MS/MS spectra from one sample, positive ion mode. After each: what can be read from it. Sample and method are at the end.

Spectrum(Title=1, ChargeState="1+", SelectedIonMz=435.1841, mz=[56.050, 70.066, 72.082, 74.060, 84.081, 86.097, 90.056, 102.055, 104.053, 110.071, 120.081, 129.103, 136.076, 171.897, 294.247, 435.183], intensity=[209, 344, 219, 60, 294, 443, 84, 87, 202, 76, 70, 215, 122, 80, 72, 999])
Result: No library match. Formula: undetermined. Fragments with one fitting formula: 136.076 C8H10NO+, 129.103 C6H13N2O+, 110.071 C5H8N3+, 102.055 C4H8NO2+, 90.056 C3H8NO2+, 86.097 C5H12N+, 84.081 C5H10N+, 74.060 C3H8NO+, 70.066 C4H8N+. Commonly read as 136.076 (tyrosine immonium), 110.071 (histidine immonium), 86.097 (leucine or isoleucine immonium), though other structures fit. Observed at 2.3 min.

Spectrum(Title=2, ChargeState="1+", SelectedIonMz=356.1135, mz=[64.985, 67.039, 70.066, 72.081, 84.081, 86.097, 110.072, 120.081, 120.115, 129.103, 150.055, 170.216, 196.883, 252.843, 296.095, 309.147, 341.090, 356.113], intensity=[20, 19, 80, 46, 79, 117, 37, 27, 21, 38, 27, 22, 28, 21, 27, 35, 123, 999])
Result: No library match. Formula: undetermined. Fragments with one fitting formula: 129.103 C6H13N2O+, 120.081 C8H10N+, 110.072 C5H8N3+, 86.097 C5H12N+, 84.081 C5H10N+, 72.081 C4H10N+. Commonly read as 120.081 (phenylalanine immonium), 110.072 (histidine immonium), 86.097 (leucine or isoleucine immonium), though other structures fit. Observed at 2.3 min.

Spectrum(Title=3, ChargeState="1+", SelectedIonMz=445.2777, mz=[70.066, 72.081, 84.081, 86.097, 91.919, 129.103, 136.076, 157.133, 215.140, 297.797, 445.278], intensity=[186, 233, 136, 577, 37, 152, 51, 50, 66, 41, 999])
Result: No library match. Formula: undetermined. Fragments with one fitting formula: 136.076 C8H10NO+, 129.103 C6H13N2O+, 86.097 C5H12N+, 84.081 C5H10N+, 72.081 C4H10N+. Commonly read as 86.097 (leucine or isoleucine immonium), 84.081 (lysine or pipecolate immonium), though other structures fit. Observed at 2.4 min.

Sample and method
Species: Homo sapiens
MS platform: Q Exactive
Sample: time: visit T3; extract: methanol-water (1:1); material: feces; method: C18 reverse phase, ESI positive, Q Exactive; clinical group: rheumatoid arthritis; treatment: anti-inflammatory diet
Title: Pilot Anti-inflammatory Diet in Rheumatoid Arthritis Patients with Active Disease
Keywords: rheumatoid arthritis, diet
